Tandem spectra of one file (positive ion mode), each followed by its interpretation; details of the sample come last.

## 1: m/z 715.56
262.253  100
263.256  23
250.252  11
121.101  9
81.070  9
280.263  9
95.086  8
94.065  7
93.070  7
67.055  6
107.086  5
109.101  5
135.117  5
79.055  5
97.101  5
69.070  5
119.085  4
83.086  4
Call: Fragments with one fitting formula: 109.101 C8H13+, 107.086 C8H11+, 95.086 C7H11+, 94.065 C6H8N+, 93.070 C7H9+, 81.070 C6H9+, 67.055 C5H7+. Eluted at 534 s.

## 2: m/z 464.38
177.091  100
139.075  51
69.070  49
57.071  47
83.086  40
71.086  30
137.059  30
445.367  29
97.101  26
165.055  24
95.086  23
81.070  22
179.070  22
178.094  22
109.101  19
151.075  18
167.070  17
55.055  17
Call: The ion is C29H51O4+. What was isolated is the M+1 isotope of that ion. Eluted at 530 s.

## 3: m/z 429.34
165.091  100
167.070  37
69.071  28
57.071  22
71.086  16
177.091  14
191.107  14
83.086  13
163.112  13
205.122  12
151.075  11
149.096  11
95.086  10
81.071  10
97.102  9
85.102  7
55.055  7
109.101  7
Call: Fragments with one fitting formula: 109.101 C8H13+, 97.102 C7H13+, 95.086 C7H11+, 85.102 C6H13+, 83.086 C6H11+, 81.071 C6H9+, 71.086 C5H11+, 69.071 C5H9+, 57.071 C4H9+, 55.055 C4H7+. Eluted at 537 s.

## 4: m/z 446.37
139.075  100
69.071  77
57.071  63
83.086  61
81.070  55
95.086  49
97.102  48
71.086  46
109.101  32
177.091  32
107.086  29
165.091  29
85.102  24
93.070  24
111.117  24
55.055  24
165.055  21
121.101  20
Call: Fragments with one fitting formula: 111.117 C8H15+, 109.101 C8H13+, 107.086 C8H11+, 97.102 C7H13+, 95.086 C7H11+, 93.070 C7H9+, 85.102 C6H13+, 83.086 C6H11+, 81.070 C6H9+, 71.086 C5H11+, 69.071 C5H9+, 57.071 C4H9+, 55.055 C4H7+. Eluted at 533 s.

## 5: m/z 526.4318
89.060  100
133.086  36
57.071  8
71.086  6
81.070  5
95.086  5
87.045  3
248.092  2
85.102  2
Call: Fragments with one fitting formula: 95.086 C7H11+, 89.060 C4H9O2+, 81.070 C6H9+, 71.086 C5H11+, 57.071 C4H9+. Eluted at 529 s.

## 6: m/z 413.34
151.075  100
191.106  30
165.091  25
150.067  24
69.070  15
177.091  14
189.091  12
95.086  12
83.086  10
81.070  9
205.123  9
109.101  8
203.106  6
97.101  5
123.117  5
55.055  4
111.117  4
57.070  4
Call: Fragments with one fitting formula: 109.101 C8H13+, 97.101 C7H13+, 95.086 C7H11+, 83.086 C6H11+, 81.070 C6H9+, 69.070 C5H9+. Eluted at 534 s.

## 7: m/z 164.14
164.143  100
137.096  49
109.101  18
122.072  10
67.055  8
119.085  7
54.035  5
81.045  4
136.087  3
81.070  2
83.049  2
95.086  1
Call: Unassigned. Eluted at 540 s.

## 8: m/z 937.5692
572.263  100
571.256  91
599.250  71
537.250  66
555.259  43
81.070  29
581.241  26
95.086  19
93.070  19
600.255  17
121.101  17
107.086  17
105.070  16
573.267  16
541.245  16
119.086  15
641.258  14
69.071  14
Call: Fragments with one fitting formula: 119.086 C9H11+, 107.086 C8H11+, 105.070 C8H9+, 95.086 C7H11+, 93.070 C7H9+, 81.070 C6H9+, 69.071 C5H9+. Eluted at 537 s.

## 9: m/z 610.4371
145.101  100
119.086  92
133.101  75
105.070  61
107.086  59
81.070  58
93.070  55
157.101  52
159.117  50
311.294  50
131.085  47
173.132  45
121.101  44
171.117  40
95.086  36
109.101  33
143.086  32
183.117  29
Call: Best ion formula, uncertain: C42H57O3+. What was isolated is the M+1 isotope of that ion. Eluted at 531 s.

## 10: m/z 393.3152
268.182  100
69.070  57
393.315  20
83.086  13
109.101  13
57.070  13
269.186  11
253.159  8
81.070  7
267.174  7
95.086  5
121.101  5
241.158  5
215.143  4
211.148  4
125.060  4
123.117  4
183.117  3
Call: Fragments with one fitting formula: 109.101 C8H13+, 95.086 C7H11+, 83.086 C6H11+, 81.070 C6H9+, 69.070 C5H9+, 57.070 C4H9+. Eluted at 538 s.

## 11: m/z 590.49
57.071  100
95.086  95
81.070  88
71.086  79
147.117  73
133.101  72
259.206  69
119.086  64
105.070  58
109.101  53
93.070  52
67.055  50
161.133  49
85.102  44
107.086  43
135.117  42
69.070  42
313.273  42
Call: Fragments with one fitting formula: 161.133 C12H17+, 147.117 C11H15+, 119.086 C9H11+, 109.101 C8H13+, 107.086 C8H11+, 105.070 C8H9+, 95.086 C7H11+, 93.070 C7H9+, 85.102 C6H13+, 81.070 C6H9+, 71.086 C5H11+, 69.070 C5H9+, 67.055 C5H7+, 57.071 C4H9+. Eluted at 535 s.

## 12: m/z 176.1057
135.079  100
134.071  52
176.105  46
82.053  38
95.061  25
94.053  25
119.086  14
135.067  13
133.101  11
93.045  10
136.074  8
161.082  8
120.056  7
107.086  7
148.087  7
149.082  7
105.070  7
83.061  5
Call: Fragments with one fitting formula: 148.087 C8H10N3+, 135.067 C6H7N4+, 134.071 C7H8N3+, 120.056 C6H6N3+, 119.086 C9H11+, 107.086 C8H11+, 105.070 C8H9+. Eluted at 531 s.

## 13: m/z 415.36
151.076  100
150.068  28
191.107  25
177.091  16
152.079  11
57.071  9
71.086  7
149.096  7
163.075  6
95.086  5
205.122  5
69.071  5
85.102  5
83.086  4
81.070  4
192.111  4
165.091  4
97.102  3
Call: Fragments with one fitting formula: 95.086 C7H11+, 85.102 C6H13+, 71.086 C5H11+, 69.071 C5H9+, 57.071 C4H9+. Eluted at 535 s.

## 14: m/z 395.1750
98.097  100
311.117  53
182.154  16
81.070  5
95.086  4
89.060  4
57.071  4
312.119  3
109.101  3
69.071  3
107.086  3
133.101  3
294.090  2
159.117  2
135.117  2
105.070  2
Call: Fragments with one fitting formula: 98.097 C6H12N+, 81.070 C6H9+. Eluted at 531 s.

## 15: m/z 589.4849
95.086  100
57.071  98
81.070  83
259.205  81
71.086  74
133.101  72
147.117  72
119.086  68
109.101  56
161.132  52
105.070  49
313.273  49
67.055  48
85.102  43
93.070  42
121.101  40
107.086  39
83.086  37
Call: Fragments with one fitting formula: 161.132 C12H17+, 147.117 C11H15+, 119.086 C9H11+, 109.101 C8H13+, 107.086 C8H11+, 105.070 C8H9+, 95.086 C7H11+, 93.070 C7H9+, 85.102 C6H13+, 83.086 C6H11+, 81.070 C6H9+, 71.086 C5H11+, 67.055 C5H7+, 57.071 C4H9+. Eluted at 535 s.

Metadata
Source: Euphorbiaceae
MS platform: Q-Exactive Plus
Preparation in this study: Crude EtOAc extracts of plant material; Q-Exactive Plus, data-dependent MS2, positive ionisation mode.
Extract: ethyl acetate
Material: plant crude extract
Setting: New Caledonia
Method: Q-Exactive Plus, ddMS2, positive mode
Title: New Caledonian Euphorbiaceae part1
